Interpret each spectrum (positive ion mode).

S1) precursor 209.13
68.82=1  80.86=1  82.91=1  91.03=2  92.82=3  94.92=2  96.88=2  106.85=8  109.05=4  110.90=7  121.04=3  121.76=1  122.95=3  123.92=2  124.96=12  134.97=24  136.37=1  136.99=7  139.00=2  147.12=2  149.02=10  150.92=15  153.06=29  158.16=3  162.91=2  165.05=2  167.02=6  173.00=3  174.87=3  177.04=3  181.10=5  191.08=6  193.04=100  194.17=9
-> Tentative composition C11H17N2O2+. This spectrum alone may not be enough to confirm it. Retention 1217 s.

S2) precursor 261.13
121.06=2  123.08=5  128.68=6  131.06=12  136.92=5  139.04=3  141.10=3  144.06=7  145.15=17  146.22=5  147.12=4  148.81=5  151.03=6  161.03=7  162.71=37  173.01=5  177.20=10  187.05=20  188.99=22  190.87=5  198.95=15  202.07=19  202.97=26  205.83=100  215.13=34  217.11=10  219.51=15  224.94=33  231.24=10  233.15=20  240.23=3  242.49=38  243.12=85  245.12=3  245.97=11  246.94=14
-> Tentative composition C14H17N2O3+. This spectrum alone may not be enough to confirm it. Retention 1192 s.

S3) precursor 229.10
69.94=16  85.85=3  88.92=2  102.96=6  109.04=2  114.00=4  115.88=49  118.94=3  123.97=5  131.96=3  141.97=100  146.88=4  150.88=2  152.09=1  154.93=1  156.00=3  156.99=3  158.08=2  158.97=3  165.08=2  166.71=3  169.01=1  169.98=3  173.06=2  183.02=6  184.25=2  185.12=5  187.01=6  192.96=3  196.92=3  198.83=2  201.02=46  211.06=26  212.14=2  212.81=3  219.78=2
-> Tentative composition C9H18NaO5+. This spectrum alone may not be enough to confirm it. Retention 215 s.

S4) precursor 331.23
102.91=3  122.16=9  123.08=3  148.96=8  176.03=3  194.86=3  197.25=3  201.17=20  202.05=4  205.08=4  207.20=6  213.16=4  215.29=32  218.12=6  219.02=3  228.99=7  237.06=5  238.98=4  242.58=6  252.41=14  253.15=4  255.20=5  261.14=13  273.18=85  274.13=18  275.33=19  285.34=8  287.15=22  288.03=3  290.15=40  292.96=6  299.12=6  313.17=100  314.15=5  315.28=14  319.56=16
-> Tentative composition C18H35O3S+. This spectrum alone may not be enough to confirm it. Retention 900 s.

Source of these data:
Species: Actaea racemosa
Mass spectrometer: LTQ
Preparation in this study: Botanical extracts fractionated by chromatography, selected by DPPH antioxidant assay; LC-MS/MS on an LTQ instrument.
Sample: material: aerial parts; method: LTQ LC-MS/MS
Data set: Incorporating LC-MS/MS Analysis and the Dereplication of Natural Product Samples into an Upper-Division Undergraduate Laboratory Course
